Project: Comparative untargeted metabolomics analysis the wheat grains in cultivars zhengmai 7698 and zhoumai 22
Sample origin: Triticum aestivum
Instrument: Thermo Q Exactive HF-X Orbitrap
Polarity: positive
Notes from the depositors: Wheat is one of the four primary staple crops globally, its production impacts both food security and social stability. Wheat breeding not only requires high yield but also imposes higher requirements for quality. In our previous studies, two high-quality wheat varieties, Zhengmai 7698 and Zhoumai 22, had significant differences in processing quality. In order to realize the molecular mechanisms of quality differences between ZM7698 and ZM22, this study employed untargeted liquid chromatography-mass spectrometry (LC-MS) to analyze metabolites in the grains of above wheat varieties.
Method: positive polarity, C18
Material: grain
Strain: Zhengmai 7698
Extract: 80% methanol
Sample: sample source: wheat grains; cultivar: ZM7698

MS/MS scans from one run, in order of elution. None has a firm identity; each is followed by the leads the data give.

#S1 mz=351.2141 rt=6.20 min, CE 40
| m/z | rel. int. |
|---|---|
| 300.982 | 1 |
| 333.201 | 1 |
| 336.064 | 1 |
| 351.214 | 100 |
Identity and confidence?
Ion formula probably C18H32NaO5+. This ion alone may not settle the call.

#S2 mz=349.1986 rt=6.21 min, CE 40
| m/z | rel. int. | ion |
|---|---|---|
| 81.070 | 1 | C6H9+ |
| 93.070 | 1 | C7H9+ |
| 105.070 | 1 | C8H9+ |
| 175.074 | 1 | C9H12NaO2+ |
| 190.097 | 1 |  |
| 195.099 | 1 | C9H16NaO3+ |
| 233.115 | 1 | C12H18NaO3+ |
| 291.157 | 1 | C15H24NaO4+ (C3H6O lost) |
| 331.189 | 2 | C18H28NaO4+ (H2O lost) |
| 349.198 | 100 | precursor |
What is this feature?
Ion formula probably C18H30NaO5+. (p = 0.79)

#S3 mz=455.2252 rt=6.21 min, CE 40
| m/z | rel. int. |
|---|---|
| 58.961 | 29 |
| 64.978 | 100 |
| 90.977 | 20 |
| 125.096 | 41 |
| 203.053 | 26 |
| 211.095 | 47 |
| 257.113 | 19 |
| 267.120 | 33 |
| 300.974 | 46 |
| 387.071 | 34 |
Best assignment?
Formula: undetermined. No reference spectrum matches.

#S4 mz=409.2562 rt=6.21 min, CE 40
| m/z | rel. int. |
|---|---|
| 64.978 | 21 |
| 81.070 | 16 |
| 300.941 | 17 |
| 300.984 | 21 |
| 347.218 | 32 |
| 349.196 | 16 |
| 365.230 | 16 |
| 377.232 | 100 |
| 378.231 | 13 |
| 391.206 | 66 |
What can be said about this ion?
Ion formula probably C21H38NaO6+. The spectrum may be mixed.

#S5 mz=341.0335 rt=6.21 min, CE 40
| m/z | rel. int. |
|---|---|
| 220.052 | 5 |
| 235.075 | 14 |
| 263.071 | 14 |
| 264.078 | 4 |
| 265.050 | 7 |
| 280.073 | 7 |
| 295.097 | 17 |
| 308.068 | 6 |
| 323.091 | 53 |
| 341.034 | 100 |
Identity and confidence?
Formula: undetermined. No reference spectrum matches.

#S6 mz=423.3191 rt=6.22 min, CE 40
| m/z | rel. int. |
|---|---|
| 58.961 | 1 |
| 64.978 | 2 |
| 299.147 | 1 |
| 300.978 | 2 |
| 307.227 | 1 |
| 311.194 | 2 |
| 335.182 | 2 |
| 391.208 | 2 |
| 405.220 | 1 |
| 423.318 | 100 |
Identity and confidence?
Composition C22H44N2NaO4+; not identified further. This ion alone may not settle the call. The spectrum may be mixed.

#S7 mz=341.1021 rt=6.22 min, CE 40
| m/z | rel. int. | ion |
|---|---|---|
| 220.052 | 9 |  |
| 235.076 | 26 | C16H11O2+ |
| 263.070 | 29 | C17H11O3+ (C2H6O3 lost) |
| 265.051 | 13 | C16H9O4+ (C3H8O2 lost) |
| 280.073 | 18 | C17H12O4+• |
| 295.097 | 32 | C18H15O4+ (CH2O2 lost) |
| 308.068 | 12 | C18H12O5+• |
| 323.091 | 100 | C19H15O5+ (H2O lost) |
| 324.094 | 9 |  |
| 341.101 | 18 | precursor |
Which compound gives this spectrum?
Likely formula C19H16O6 ([M+H]+, ion C19H17O6+). (p = 0.84) The spectrum may be mixed.
Possible structures for C19H16O6 [M+H]+ (probability): COc1cc(-c2c(O)c(C=O)cc3ccc(O)c(OC)c23)ccc1O (0.07); COc1cc(-c2cc3cc(C=CC(=O)O)cc(OC)c3o2)ccc1O (0.05); COc1ccc(-c2cc3cc(C=CC(=O)O)cc(OC)c3o2)cc1O (0.03); none of these (0.85)

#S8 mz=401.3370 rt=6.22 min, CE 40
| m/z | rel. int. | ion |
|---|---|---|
| 64.978 | 10 |  |
| 72.081 | 41 | C4H10N+ |
| 95.086 | 10 | C7H11+ |
| 366.299 | 9 |  |
| 401.337 | 100 | precursor |
What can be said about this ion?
Likely formula C22H44N2O4 ([M+H]+, ion C22H45N2O4+). This scan alone may not settle the call. (p = 0.90) The spectrum may be mixed.

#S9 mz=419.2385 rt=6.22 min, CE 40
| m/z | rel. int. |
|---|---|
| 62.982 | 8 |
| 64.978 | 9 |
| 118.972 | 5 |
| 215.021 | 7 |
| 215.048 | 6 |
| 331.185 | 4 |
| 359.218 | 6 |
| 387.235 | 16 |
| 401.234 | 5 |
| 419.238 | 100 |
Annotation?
Neutral losses: C2H4O2 to 359.218. Formula: undetermined. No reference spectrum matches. The spectrum may be mixed.

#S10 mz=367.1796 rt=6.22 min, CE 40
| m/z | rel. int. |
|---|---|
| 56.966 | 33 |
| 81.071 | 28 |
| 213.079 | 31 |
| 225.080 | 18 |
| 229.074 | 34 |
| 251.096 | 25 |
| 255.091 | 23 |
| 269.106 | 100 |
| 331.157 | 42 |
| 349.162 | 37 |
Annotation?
By mass alone: 81.071 C6H9+. Formula: undetermined. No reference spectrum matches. The spectrum may be mixed.

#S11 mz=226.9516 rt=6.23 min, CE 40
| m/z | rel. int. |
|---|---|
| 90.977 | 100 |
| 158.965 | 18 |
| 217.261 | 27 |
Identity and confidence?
Likely salt cluster ion: C3H3O6Na4+. This scan alone may not settle the call. (p = 0.95) The spectrum may be mixed.

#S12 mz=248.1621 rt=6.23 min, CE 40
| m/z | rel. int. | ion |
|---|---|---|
| 91.054 | 3 | C7H7+ |
| 93.070 | 3 | C7H9+ |
| 105.034 | 23 | C7H5O+ |
| 117.070 | 3 | C9H9+ |
| 128.070 | 3 | C6H10NO2+ |
| 156.065 | 5 |  |
| 185.133 | 3 |  |
| 214.254 | 4 |  |
| 231.138 | 8 |  |
| 248.162 | 100 | precursor |
Which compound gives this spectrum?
Ion formula probably C13H23NNaO2+. This ion alone may not settle the call. (p = 0.86)

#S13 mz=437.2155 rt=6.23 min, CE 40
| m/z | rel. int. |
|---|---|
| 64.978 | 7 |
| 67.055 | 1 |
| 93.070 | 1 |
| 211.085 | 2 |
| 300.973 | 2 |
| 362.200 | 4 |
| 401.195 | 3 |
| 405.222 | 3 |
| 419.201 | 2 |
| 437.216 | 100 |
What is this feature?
Neutral losses: 2 H2O to 401.195. By mass alone: 93.070 C7H9+, 67.055 C5H7+. Formula: undetermined. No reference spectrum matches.

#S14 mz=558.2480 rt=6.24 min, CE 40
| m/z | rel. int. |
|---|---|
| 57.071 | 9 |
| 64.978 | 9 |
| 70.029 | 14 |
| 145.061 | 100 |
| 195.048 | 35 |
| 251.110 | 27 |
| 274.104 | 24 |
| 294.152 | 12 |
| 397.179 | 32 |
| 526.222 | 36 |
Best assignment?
Neutral losses: CH4O to 526.222. By mass alone: 145.061 C5H9N2O3+, 70.029 C3H4NO+, 57.071 C4H9+. Formula: undetermined. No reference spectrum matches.

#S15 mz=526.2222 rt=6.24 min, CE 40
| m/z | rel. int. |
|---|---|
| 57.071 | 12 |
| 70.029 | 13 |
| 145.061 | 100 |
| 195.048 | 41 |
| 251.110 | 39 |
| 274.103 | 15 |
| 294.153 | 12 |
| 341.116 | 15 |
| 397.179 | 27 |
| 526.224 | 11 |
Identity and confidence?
Neutral losses: C5H7NO3 to 397.179. By mass alone: 145.061 C5H9N2O3+, 70.029 C3H4NO+, 57.071 C4H9+. Candidate ion formulas, none certain: C24H36N3O8S+ 0.11. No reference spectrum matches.

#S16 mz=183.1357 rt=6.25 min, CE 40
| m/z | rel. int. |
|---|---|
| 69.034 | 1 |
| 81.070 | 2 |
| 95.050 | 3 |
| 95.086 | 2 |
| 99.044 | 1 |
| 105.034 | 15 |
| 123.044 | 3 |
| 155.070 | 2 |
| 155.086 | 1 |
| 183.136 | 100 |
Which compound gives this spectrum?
Formula: undetermined. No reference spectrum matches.

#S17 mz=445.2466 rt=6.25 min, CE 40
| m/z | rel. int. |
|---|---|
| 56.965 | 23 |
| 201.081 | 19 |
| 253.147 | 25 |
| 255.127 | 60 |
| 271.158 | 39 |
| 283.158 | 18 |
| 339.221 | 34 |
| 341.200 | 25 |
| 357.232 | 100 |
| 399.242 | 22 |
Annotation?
Neutral losses: CH2O2 to 399.242. Candidate ion formulas, none certain: C22H38ClN2O5+ 0.18. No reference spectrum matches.

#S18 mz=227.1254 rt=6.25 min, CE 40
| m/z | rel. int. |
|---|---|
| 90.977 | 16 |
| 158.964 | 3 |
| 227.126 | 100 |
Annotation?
Ion formula probably C10H20NaO4+. This ion alone may not settle the call.

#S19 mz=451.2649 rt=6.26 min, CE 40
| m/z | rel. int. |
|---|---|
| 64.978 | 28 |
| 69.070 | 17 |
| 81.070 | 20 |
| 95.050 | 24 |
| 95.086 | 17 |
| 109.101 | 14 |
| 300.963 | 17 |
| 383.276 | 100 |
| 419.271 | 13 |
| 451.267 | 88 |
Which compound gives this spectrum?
By mass alone: 109.101 C8H13+, 95.086 C7H11+, 95.050 C6H7O+, 81.070 C6H9+, 69.070 C5H9+. Candidate ion formulas, none certain: C20H39N2O9+ 0.45. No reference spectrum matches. The spectrum may be mixed.

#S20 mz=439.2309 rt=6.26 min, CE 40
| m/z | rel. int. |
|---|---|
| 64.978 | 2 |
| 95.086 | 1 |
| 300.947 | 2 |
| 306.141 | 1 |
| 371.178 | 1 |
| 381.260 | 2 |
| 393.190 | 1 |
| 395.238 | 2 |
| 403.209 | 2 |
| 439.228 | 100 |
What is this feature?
Neutral losses: C2H6O to 393.190. By mass alone: 95.086 C7H11+. Formula: undetermined. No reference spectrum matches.

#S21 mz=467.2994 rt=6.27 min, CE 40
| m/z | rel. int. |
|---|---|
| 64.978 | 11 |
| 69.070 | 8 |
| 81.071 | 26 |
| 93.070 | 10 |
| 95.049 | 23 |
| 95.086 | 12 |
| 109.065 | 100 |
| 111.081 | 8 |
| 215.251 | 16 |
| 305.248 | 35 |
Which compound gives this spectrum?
Neutral losses: C6H10O5 to 305.248. Candidate ion formulas, none certain: C26H43O7+ 0.76. Top candidate: [M+H]+ of C26H42O7. Under C26H43O7+: fragments: 305.248 C20H33O2+, 111.081 C7H11O+, 109.065 C7H9O+, 95.086 C7H11+, 95.049 C6H7O+, 93.070 C7H9+, 81.071 C6H9+, 69.070 C5H9+. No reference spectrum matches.

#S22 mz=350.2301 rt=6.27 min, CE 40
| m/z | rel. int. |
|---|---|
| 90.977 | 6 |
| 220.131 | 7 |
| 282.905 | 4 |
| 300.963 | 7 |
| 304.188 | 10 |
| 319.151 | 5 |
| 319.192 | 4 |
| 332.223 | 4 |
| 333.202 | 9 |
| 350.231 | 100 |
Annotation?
Ion formula probably C18H33NNaO4+. This ion alone may not settle the call. The spectrum may be mixed.

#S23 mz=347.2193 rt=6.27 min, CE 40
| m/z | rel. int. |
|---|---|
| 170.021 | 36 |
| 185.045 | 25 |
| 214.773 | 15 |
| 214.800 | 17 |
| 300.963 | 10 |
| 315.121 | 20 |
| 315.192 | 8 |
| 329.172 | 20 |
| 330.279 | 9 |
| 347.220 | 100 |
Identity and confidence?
Composition C19H32NaO4+; not identified further. This ion alone may not settle the call. The spectrum may be mixed.

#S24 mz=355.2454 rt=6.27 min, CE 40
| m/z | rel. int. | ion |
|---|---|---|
| 73.047 | 1 |  |
| 81.070 | 1 | C6H9+ |
| 95.049 | 1 | C6H7O+ |
| 95.086 | 1 | C7H11+ |
| 109.065 | 1 | C7H9O+ |
| 285.009 | 1 |  |
| 300.972 | 1 |  |
| 337.228 | 1 |  |
| 355.245 | 100 | precursor |
Which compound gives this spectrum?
Ion formula probably C18H36NaO5+. This scan alone may not settle the call. (p = 0.79)

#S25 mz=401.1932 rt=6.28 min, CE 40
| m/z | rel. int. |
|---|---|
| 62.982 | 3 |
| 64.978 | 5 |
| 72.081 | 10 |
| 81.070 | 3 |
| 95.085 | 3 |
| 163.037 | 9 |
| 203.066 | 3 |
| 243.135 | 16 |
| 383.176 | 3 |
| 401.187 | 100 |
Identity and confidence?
By mass alone: 95.085 C7H11+, 81.070 C6H9+, 72.081 C4H10N+. Formula: undetermined. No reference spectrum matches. The spectrum may be mixed.

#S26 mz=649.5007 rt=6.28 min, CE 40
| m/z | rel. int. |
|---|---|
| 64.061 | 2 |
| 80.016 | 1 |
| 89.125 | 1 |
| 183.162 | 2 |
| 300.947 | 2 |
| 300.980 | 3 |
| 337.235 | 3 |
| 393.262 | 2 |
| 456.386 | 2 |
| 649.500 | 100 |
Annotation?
Composition C37H70NaO7+; not identified further. This scan alone may not settle the call.

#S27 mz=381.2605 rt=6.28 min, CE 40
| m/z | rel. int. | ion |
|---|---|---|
| 293.209 | 1 | C16H30NaO3+ (C4H8O2 lost) |
| 300.965 | 1 |  |
| 321.241 | 1 | C18H34NaO3+ (C2H4O2 lost) |
| 381.261 | 100 | precursor |
Identity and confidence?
Ion formula probably C20H38NaO5+. This scan alone may not settle the call. (p = 0.76)

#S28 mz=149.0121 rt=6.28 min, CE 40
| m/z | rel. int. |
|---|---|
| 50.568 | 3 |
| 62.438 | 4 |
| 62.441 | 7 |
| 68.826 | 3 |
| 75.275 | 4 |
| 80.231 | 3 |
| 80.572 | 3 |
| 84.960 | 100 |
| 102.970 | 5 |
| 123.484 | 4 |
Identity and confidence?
Likely calcium adduct ion: CaC3H9O4+. (p = 0.96)

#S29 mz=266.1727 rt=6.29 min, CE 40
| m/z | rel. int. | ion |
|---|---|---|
| 62.982 | 2 |  |
| 69.070 | 1 | C5H9+ |
| 81.070 | 1 | C6H9+ |
| 93.070 | 1 | C7H9+ |
| 107.049 | 1 | C7H7O+ |
| 109.102 | 1 | C8H13+ |
| 206.161 | 1 |  |
| 217.232 | 3 |  |
| 217.258 | 1 |  |
| 266.172 | 100 | precursor |
Identity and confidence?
Likely formula C13H25NO3 ([M+Na]+, ion C13H25NNaO3+). Class: Fatty Acyls. This ion alone may not settle the call. (p = 0.91)

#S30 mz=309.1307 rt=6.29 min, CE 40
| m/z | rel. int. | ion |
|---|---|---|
| 55.055 | 3 | C4H7+ |
| 69.071 | 4 | C5H9+ |
| 81.070 | 10 | C6H9+ |
| 95.086 | 5 | C7H11+ |
| 107.086 | 3 | C8H11+ |
| 109.065 | 8 | C7H9O+ |
| 214.988 | 9 |  |
| 273.184 | 3 |  |
| 291.195 | 7 |  |
| 309.130 | 100 | precursor |
What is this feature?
Ion formula probably C14H22NaO6+. (p = 0.50) The spectrum may be mixed.

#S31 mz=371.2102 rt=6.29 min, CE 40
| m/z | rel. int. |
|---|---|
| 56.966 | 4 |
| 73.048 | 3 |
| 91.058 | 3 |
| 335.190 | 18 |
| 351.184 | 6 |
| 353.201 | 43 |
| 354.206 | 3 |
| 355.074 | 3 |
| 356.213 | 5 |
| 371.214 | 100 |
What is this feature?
Likely calcium adduct ion: CaC18H35O5+. (p = 0.53)

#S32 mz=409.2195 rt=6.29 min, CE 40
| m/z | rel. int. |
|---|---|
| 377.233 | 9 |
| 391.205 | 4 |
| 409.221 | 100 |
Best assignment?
Composition C20H34NaO7+; not identified further. This scan alone may not settle the call. The spectrum may be mixed.

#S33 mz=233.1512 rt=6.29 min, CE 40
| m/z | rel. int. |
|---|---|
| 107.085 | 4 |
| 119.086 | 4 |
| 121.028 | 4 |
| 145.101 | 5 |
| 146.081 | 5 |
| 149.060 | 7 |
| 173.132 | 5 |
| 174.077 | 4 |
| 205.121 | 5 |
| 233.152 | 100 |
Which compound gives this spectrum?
Neutral losses: C2H4 to 205.121, C3H9N to 174.077. By mass alone: 146.081 C6H12NO3+, 107.085 C8H11+. Formula: undetermined. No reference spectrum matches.

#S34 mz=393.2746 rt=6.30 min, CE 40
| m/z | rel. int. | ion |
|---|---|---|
| 67.055 | 19 | C5H7+ |
| 70.066 | 85 | C4H8N+ |
| 87.092 | 32 | C4H11N2+ |
| 93.070 | 22 | C7H9+ |
| 215.107 | 26 | C14H15O2+ |
| 300.975 | 22 |  |
| 335.183 | 19 |  |
| 357.255 | 42 | C22H33N2O2+ (2 H2O lost) |
| 375.214 | 67 |  |
| 375.265 | 100 | C22H35N2O3+ (H2O lost) |
Annotation?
Likely formula C22H36N2O4 ([M+H]+, ion C22H37N2O4+). (p = 0.80) The spectrum may be mixed.
